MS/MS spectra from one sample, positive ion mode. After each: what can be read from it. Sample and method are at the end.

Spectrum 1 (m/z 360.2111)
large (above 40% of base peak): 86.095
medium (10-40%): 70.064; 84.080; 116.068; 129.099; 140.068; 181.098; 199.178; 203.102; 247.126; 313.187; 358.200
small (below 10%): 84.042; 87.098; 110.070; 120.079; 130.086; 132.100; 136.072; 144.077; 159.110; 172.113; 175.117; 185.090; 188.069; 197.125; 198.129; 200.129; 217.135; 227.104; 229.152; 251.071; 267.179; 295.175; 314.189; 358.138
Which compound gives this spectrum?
Ion formula probably C16H30N3O6+. A better scan would help confirm this. (p = 0.71). It comes off at 1.3 min.
Ranked candidates for C16H29N3O6 [M+H]+: Leu-Asp-Leu, CC(C)CC(N)C(=O)NC(CC(=O)O)C(=O)NC(CC(C)C)C(=O)O: 0.09; Ile-Leu-Asp, CCC(C)C(N)C(=O)NC(CC(C)C)C(=O)NC(CC(=O)O)C(=O)O: 0.06; Ile-Asp-Leu, CCC(C)C(N)C(=O)NC(CC(=O)O)C(=O)NC(CC(C)C)C(=O)O: 0.06; Leu-Leu-Asp, CC(C)CC(N)C(=O)NC(CC(C)C)C(=O)NC(CC(=O)O)C(=O)O: 0.05; Ile-Asp-Ile, CCC(C)C(N)C(=O)NC(CC(=O)O)C(=O)NC(C(=O)O)C(C)CC: 0.05; not listed: 0.69
Fragment ions: m/z 70.064 C4H8N+; m/z 84.042 C4H6NO+; m/z 84.080 C5H10N+; m/z 86.095 C5H12N+; m/z 110.070 C5H8N3+; m/z 130.086 C6H12NO2+; m/z 132.100 C6H14NO2+; m/z 140.068 C7H10NO2+; m/z 185.090 C8H13N2O3+; m/z 188.069 C11H10NO2+; m/z 197.125 C10H17N2O2+; m/z 199.178 C11H23N2O+; m/z 227.104 C15H15O2+; m/z 229.152 C11H21N2O3+; m/z 247.126 C10H19N2O5+

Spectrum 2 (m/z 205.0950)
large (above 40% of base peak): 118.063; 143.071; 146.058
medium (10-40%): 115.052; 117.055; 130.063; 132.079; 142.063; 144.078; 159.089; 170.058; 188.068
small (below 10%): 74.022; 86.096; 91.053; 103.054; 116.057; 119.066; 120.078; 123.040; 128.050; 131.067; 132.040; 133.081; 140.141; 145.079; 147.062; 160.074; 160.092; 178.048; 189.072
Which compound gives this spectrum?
[M+H]+ of C11H12N2O2, probably Tryptophan, NC(Cc1c[nH]c2ccccc12)C(=O)O. Likely class: Indoles and derivatives. (p = 0.72). It comes off at 1.2 min.
Ranked candidates for C11H12N2O2 [M+H]+: Tryptophan, NC(Cc1c[nH]c2ccccc12)C(=O)O: 0.72; not listed: 0.28
Fragment ions: m/z 91.053 C7H7+; m/z 115.052 C9H7+ loss of C2H6N2O2; m/z 117.055 C8H7N+•; m/z 118.063 C8H8N+ from *c1c[nH]c2ccccc12; m/z 130.063 C9H8N+ indolylmethyl (quinolinium); m/z 132.079 C9H10N+ from *Cc1c[nH]c2ccccc12; m/z 142.063 C10H8N+ loss of CH5NO2; m/z 143.071 C10H9N+•; m/z 144.078 C10H10N+ loss of CH3NO2; m/z 146.058 C9H8NO+ loss of C2H5NO; m/z 159.089 C10H11N2+ tryptophan immonium; m/z 170.058 C11H8NO+ loss of H2O + NH3; m/z 188.068 C11H10NO2+ loss of NH3

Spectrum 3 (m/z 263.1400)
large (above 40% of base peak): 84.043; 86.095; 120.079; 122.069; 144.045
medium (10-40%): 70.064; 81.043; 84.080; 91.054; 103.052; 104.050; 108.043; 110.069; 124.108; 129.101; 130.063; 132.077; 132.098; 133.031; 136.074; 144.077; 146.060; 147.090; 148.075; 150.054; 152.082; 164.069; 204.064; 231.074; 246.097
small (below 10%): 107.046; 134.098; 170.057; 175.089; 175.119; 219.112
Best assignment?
Small ions: 129.101 C6H13N2O+, 91.054 C7H7+, 86.095 C5H12N+, 84.080 C5H10N+, 84.043 C4H6NO+, 70.064 C4H8N+. No confident formula. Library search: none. It comes off at 1.2 min.

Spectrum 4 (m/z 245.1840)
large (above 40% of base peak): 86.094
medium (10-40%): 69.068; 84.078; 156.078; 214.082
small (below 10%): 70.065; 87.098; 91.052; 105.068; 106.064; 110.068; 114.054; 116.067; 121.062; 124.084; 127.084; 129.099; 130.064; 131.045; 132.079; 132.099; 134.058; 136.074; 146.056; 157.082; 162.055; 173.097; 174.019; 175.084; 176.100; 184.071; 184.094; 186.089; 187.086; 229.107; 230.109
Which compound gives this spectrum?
C12H25N2O3+; most likely C12H24N2O3 as [M+H]+. No structure assigned. Likely class: Carboxylic acids and derivatives. A better scan would help confirm this. (p = 0.93). It comes off at 1.5 min.
Ranked candidates for C12H24N2O3 [M+H]+: Leucylleucine, CC(C)CC(N)C(=O)NC(CC(C)C)C(=O)O: 0.18; H-Leu-Ile-OH, CCC(C)C(NC(=O)C(N)CC(C)C)C(=O)O: 0.07; H-Ile-Leu-OH, CCC(C)C(N)C(=O)NC(CC(C)C)C(=O)O: 0.05; Isoleucylisoleucine, CCC(C)C(N)C(=O)NC(C(=O)O)C(C)CC: 0.05; not listed: 0.65
Fragment ions: m/z 69.068 C5H9+; m/z 86.094 C5H12N+; m/z 91.052 C7H7+; m/z 130.064 C9H8N+

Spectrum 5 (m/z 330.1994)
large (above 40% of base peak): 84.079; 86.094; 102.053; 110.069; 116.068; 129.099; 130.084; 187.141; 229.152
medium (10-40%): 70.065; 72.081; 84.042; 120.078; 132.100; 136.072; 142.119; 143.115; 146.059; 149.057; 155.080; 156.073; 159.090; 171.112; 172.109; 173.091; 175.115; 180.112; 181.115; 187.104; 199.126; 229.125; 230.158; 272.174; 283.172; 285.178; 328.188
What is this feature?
C15H28N3O5+; most likely C15H27N3O5 as [M+H]+. No structure assigned. Likely class: Carboxylic acids and derivatives. (p = 0.80). It comes off at 1.5 min.
Fragment ions: m/z 70.065 C4H8N+; m/z 72.081 C4H10N+; m/z 84.079 C5H10N+; m/z 102.053 C4H8NO2+; m/z 116.068 C5H10NO2+; m/z 130.084 C6H12NO2+; m/z 132.100 C6H14NO2+; m/z 143.115 C7H15N2O+; m/z 146.059 C9H8NO+; m/z 149.057 C7H7N3O+•; m/z 155.080 C7H11N2O2+; m/z 159.090 C10H11N2+; m/z 171.112 C8H15N2O2+; m/z 172.109 C12H14N+; m/z 173.091 C7H13N2O3+; m/z 180.112 C11H16O2+•; m/z 187.141 C9H19N2O2+; m/z 229.152 C11H21N2O3+; m/z 285.178 C14H25N2O4+ loss of CH3NO

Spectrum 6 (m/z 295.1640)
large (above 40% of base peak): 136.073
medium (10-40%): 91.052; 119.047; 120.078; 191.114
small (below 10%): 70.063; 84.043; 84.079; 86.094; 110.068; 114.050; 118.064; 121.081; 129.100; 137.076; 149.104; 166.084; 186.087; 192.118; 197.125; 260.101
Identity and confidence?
[M+H]+ of C15H22N2O4; probably H-Tyr-Leu-OH, CC(C)CC(NC(=O)C(N)Cc1ccc(O)cc1)C(=O)O or a near isomer. Likely class: Carboxylic acids and derivatives. (p = 0.81). It comes off at 1.4 min.
Ranked candidates for C15H22N2O4 [M+H]+: H-Tyr-Ile-OH, CCC(C)C(NC(=O)C(N)Cc1ccc(O)cc1)C(=O)O: 0.14; H-Tyr-Leu-OH, CC(C)CC(NC(=O)C(N)Cc1ccc(O)cc1)C(=O)O: 0.13; not listed: 0.73
Fragment ions: m/z 84.043 C4H6NO+; m/z 84.079 C5H10N+; m/z 119.047 C8H7O+; m/z 129.100 C6H13N2O+; m/z 136.073 C8H10NO+; m/z 191.114 C11H15N2O+

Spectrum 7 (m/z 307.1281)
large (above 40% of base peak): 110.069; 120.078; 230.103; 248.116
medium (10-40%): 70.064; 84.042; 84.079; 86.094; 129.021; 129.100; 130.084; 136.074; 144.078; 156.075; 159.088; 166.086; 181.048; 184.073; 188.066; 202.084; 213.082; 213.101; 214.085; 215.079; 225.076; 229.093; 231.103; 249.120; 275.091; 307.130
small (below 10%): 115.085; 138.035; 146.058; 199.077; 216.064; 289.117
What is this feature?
Small ions: 115.085 C5H11N2O+, 84.079 C5H10N+, 70.064 C4H8N+. No confident formula. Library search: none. It comes off at 1.5 min.

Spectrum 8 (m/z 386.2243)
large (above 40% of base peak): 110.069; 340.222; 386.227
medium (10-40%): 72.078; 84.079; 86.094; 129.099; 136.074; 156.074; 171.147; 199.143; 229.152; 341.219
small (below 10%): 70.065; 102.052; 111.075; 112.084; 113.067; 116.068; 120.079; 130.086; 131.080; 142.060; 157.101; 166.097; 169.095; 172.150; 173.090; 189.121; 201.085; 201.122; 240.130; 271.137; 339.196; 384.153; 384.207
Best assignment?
Ion formula probably C18H32N3O6+. A better scan would help confirm this. It comes off at 1.6 min.

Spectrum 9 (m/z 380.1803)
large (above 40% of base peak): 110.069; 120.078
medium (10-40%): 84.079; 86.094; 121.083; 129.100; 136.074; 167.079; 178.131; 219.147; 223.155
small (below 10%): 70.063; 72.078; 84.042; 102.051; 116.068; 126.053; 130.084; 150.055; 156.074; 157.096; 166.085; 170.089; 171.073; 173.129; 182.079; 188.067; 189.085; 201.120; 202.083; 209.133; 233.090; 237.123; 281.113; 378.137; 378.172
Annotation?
C18H26N3O6+; most likely C18H25N3O6 as [M+H]+. No structure assigned. (p = 0.79). It comes off at 1.3 min.
Ranked candidates for C18H25N3O6 [M+H]+: Val-Phe-Asp, CC(C)C(N)C(=O)NC(Cc1ccccc1)C(=O)NC(CC(=O)O)C(=O)O: 0.14; not listed: 0.86
Fragment ions: m/z 70.063 C4H8N+; m/z 84.079 C5H10N+; m/z 126.053 C6H8NO2+; m/z 129.100 C6H13N2O+; m/z 130.084 C6H12NO2+; m/z 136.074 C8H10NO+; m/z 156.074 C6H10N3O2+; m/z 166.085 C9H12NO2+; m/z 167.079 C8H11N2O2+; m/z 171.073 C7H11N2O3+; m/z 178.131 C10H16N3+; m/z 182.079 C9H12NO3+; m/z 188.067 C11H10NO2+; m/z 189.085 C7H13N2O4+; m/z 201.120 C9H17N2O3+; m/z 202.083 C12H12NO2+; m/z 219.147 C13H19N2O+; m/z 223.155 C13H21NO2+•

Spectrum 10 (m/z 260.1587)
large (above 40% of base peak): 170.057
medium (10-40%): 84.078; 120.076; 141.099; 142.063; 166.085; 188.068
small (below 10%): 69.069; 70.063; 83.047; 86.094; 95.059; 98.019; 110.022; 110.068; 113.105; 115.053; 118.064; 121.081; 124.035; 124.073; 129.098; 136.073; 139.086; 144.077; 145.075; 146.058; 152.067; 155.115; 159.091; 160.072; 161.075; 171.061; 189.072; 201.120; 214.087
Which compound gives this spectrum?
Small ions: 110.022 C5H4NO2+, 86.094 C5H12N+. No confident formula. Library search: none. It comes off at 1.6 min.

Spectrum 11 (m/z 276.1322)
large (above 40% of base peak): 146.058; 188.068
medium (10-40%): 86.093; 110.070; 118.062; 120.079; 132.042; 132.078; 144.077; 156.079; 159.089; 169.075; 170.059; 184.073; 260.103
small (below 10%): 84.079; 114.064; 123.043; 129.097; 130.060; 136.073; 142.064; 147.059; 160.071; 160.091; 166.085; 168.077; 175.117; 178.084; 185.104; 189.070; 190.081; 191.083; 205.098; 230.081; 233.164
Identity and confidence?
[M+H]+ of C14H17N3O3; a weak lead is Alanyl-tryptophan, CC(N)C(=O)NC(Cc1c[nH]c2ccccc12)C(=O)O or something close to it. Likely class: Carboxylic acids and derivatives. (p = 0.52). It comes off at 1.5 min.
Ranked candidates for C14H17N3O3 [M+H]+: Alanyl-tryptophan, CC(N)C(=O)NC(Cc1c[nH]c2ccccc12)C(=O)O: 0.41; not listed: 0.59
Fragment ions: m/z 84.079 C5H10N+; m/z 110.070 C5H8N3+; m/z 114.064 C4H8N3O+; m/z 123.043 C7H7O2+; m/z 130.060 C4H8N3O2+; m/z 132.042 C8H6NO+; m/z 142.064 C10H8N+; m/z 146.058 C9H8NO+; m/z 156.079 C11H10N+; m/z 159.089 C10H11N2+; m/z 160.071 C5H10N3O3+; m/z 166.085 C9H12NO2+; m/z 178.084 C10H12NO2+ loss of C4H6N2O; m/z 184.073 C12H10NO+ loss of C2H8N2O2; m/z 188.068 C11H10NO2+ loss of C3H8N2O

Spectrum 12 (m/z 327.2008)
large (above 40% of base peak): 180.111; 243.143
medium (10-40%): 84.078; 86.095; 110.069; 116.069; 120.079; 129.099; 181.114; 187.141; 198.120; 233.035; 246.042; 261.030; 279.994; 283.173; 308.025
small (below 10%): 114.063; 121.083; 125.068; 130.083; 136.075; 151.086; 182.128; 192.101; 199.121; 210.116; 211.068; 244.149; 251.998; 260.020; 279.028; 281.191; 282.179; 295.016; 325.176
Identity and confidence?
Small ions: 136.075 C8H10NO+, 116.069 C5H10NO2+, 86.095 C5H12N+. No confident formula. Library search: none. It comes off at 1.4 min.

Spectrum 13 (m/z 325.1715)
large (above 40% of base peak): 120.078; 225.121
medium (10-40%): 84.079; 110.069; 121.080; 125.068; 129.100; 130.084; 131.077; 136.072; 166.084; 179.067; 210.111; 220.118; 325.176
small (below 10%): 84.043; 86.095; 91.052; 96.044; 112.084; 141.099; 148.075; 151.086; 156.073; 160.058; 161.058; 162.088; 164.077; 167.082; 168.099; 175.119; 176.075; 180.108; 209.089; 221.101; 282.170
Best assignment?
Small ions: 86.095 C5H12N+, 84.079 C5H10N+, 84.043 C4H6NO+. No confident formula. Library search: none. It comes off at 1.2 min.

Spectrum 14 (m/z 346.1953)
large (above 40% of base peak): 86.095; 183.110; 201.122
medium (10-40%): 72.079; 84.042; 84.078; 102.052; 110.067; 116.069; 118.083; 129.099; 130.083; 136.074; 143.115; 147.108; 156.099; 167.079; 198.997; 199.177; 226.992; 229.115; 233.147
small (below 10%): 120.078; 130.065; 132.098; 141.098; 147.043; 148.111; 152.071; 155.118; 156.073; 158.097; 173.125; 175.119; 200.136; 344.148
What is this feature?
[M+H]+ of C15H27N3O6; a weak lead is Glu-Val-Val, CC(C)C(NC(=O)C(NC(=O)C(N)CCC(=O)O)C(C)C)C(=O)O or something close to it. (p = 0.50). It comes off at 1.4 min.
Ranked candidates for C15H27N3O6 [M+H]+: Glu-Val-Val, CC(C)C(NC(=O)C(NC(=O)C(N)CCC(=O)O)C(C)C)C(=O)O: 0.37; not listed: 0.63
Fragment ions: m/z 72.079 C4H10N+; m/z 86.095 C5H12N+; m/z 116.069 C5H10NO2+; m/z 130.065 C9H8N+; m/z 136.074 C8H10NO+; m/z 143.115 C7H15N2O+; m/z 147.043 C9H7O2+; m/z 148.111 C10H14N+; m/z 156.099 C8H14NO2+; m/z 167.079 C8H11N2O2+; m/z 183.110 C9H15N2O2+; m/z 199.177 C11H23N2O+; m/z 200.136 C9H18N3O2+; m/z 201.122 C9H17N2O3+; m/z 229.115 C10H17N2O4+; m/z 233.147 C10H21N2O4+

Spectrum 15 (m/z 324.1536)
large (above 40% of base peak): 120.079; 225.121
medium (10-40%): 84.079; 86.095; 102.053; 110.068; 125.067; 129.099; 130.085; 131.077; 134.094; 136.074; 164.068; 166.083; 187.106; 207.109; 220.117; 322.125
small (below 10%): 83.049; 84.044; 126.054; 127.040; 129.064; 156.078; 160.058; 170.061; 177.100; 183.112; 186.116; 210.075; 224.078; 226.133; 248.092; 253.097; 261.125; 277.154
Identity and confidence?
[M+H]+ of C15H21N3O5; a weak lead is Ser-Ala-Phe, CC(NC(=O)C(N)CO)C(=O)NC(Cc1ccccc1)C(=O)O or something close to it. A better scan would help confirm this. (p = 0.52). It comes off at 1.2 min.
Ranked candidates for C15H21N3O5 [M+H]+: Ser-Ala-Phe, CC(NC(=O)C(N)CO)C(=O)NC(Cc1ccccc1)C(=O)O: 0.11; Ala-Ser-Phe, CC(N)C(=O)NC(CO)C(=O)NC(Cc1ccccc1)C(=O)O: 0.05; not listed: 0.84
Fragment ions: m/z 83.049 C5H7O+; m/z 84.044 C4H6NO+; m/z 84.079 C5H10N+; m/z 86.095 C5H12N+; m/z 126.054 C6H8NO2+; m/z 129.064 C5H9N2O2+; m/z 130.085 C6H12NO2+; m/z 134.094 C9H12N+; m/z 136.074 C8H10NO+; m/z 156.078 C11H10N+; m/z 160.058 C6H10NO4+; m/z 164.068 C9H10NO2+; m/z 177.100 C10H13N2O+; m/z 187.106 C8H15N2O3+; m/z 207.109 C11H15N2O2+; m/z 220.117 C12H16N2O2+•; m/z 225.121 C11H17N2O3+ loss of C4H5NO2

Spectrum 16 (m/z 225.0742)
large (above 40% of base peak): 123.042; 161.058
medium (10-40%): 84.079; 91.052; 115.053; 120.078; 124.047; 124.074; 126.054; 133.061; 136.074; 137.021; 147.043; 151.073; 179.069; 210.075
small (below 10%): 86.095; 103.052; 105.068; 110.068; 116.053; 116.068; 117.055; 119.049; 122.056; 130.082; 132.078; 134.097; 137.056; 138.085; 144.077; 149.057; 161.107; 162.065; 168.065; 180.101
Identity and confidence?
Neutral losses: CH2O2 + H2O to 161.058, C2H2O3 to 151.073. Small ions: 116.068 C5H10NO2+, 115.053 C9H7+, 105.068 C8H9+. No confident formula. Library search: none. It comes off at 1.4 min.

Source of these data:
Sample origin: Homo sapiens
Mass spectrometer: maXis
Study design: NIST research grade test materials of homogenized human fecal material from vegan and omnivore donors, in lyophilized and aqueous forms, were analysed by LC-MS in positive mode. Each sample was run in triplicate injections alongside blanks and pooled QC mixes.
Sample: method: positive polarity, maXis Q-TOF; material: homogenized human fecal material
Data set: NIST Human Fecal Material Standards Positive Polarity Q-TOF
